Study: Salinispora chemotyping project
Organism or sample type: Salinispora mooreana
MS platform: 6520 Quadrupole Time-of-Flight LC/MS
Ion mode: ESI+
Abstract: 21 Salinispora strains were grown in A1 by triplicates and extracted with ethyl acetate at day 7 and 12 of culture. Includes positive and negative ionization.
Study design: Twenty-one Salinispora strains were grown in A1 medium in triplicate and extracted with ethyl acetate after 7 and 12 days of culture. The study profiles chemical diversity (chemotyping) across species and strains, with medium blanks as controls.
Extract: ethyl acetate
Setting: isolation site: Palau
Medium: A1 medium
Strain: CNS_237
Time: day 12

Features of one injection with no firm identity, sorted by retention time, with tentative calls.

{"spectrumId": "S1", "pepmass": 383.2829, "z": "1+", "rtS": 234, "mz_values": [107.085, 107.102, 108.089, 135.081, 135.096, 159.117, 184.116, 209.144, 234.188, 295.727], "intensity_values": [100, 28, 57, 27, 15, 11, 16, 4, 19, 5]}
Small ions: 159.117 C12H15+, 135.081 C9H11O+, 107.085 C8H11+.

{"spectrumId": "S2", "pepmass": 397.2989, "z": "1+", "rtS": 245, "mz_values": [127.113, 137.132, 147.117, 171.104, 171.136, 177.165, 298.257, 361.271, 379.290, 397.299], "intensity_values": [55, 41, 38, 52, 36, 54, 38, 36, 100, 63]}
Small ions: 147.117 C11H15+, 127.113 C8H15O+.

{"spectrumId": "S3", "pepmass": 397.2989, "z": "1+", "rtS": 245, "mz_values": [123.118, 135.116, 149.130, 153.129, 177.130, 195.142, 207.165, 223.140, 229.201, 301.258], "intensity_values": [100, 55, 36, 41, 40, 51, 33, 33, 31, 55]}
Small ions: 135.116 C10H15+, 123.118 C9H15+.

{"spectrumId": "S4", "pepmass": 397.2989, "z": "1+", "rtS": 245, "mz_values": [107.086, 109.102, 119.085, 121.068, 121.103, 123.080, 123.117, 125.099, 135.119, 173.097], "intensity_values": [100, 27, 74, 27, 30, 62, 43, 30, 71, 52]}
Small ions: 123.117 C9H15+, 109.102 C8H13+, 107.086 C8H11+.

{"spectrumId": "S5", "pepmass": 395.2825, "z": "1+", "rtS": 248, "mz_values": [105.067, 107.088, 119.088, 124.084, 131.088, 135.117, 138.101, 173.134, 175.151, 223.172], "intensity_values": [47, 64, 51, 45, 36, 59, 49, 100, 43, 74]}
Tentative composition C23H39O5+. This scan alone may not settle the call. Some main peaks are unassigned, so the spectrum may be mixed.

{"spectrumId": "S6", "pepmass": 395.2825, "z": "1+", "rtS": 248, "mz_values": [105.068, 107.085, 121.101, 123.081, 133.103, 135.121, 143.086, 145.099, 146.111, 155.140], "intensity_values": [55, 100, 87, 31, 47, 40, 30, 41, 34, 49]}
Tentative composition C23H39O5+. Some main peaks are unassigned, so the spectrum may be mixed.

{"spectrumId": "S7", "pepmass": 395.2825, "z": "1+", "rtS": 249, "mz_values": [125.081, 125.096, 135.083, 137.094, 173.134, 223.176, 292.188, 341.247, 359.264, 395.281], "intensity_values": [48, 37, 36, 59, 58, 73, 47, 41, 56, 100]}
Tentative composition C23H39O5+. This scan alone may not settle the call. Some main peaks are unassigned, so the spectrum may be mixed.

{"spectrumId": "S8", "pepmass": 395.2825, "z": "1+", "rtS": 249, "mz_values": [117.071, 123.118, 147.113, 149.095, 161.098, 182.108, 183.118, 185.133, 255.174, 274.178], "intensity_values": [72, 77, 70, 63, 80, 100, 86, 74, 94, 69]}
Tentative composition C23H39O5+. This scan alone may not settle the call. Some main peaks are unassigned, so the spectrum may be mixed.

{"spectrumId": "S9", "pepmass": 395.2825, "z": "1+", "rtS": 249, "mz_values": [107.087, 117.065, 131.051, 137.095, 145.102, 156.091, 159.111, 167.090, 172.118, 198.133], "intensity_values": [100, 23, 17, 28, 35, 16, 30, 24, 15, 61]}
Tentative composition C23H39O5+. This scan alone may not settle the call.

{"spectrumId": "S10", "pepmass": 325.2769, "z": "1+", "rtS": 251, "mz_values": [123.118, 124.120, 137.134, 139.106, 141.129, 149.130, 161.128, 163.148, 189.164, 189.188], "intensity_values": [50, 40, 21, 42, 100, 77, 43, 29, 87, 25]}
Tentative composition C20H37O3+. This scan alone may not settle the call. Some main peaks are unassigned, so the spectrum may be mixed.

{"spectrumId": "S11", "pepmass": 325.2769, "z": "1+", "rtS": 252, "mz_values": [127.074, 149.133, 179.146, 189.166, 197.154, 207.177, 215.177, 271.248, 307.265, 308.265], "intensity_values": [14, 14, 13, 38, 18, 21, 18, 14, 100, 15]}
Ion C20H37O3+, likely [M+H]+ of C20H36O3; structure open. This scan alone may not settle the call. Estimated probability 0.75.
Structure candidates for C20H36O3 [M+H]+, most likely first: CC1CCC2C(C)(C)C(O)CCC2(C)C12CCC(C)(CCO)O2, p=0.26 | CC(C)C1CCC(C)(CC2COC(C)(C)O2)C1CCC=CCO, p=0.03 | CCC(O)(CC)COCC(C)(C)C1CCC2C(=O)CCCC21C, p=0.03 | none of these, p=0.68
Peak assignments: 307.265 C20H35O2+ (loss of H2O) | 197.154 C12H21O2+ | 149.133 C11H17+ | 127.074 C7H11O2+

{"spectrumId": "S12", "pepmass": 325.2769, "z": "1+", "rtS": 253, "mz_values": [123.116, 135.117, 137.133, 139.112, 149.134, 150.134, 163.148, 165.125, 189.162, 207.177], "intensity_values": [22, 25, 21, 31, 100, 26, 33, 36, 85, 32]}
Tentative composition C20H37O3+. This scan alone may not settle the call.

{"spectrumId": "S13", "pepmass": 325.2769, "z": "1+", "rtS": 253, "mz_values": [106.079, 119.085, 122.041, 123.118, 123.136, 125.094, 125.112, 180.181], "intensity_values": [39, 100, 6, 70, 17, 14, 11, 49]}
Tentative composition C20H37O3+. This scan alone may not settle the call. Estimated probability 0.78.
Structure candidates for C20H36O3 [M+H]+, most likely first: CC1CCC2C(C)(C)C(O)CCC2(C)C12CCC(C)(CCO)O2, p=0.23 | CC(C)C1CCC(C)(CC2COC(C)(C)O2)C1CCC=CCO, p=0.03 | none of these, p=0.74
Peak assignments: 123.118 C9H15+ | 119.085 C9H11+

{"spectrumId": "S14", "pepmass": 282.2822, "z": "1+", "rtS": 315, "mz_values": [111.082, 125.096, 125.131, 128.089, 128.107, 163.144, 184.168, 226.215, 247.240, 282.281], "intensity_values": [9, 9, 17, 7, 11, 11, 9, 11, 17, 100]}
No confident match or formula.

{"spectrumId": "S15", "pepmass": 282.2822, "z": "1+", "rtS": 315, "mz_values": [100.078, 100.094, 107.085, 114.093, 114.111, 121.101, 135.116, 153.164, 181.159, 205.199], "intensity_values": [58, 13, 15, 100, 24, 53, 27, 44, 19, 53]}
Composition C18H36NO+; not identified further. This scan alone may not settle the call. Some main peaks are unassigned, so the spectrum may be mixed.

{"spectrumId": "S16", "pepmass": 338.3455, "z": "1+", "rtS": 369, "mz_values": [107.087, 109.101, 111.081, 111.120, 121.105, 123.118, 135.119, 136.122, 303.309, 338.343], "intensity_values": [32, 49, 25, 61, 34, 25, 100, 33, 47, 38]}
Composition C22H44NO+; not identified further. This scan alone may not settle the call. Some main peaks are unassigned, so the spectrum may be mixed.

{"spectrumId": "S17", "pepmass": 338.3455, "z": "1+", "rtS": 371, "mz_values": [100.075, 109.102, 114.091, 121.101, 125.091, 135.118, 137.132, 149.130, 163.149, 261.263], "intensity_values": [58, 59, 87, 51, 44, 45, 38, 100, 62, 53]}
Tentative composition C22H44NO+. This scan alone may not settle the call.
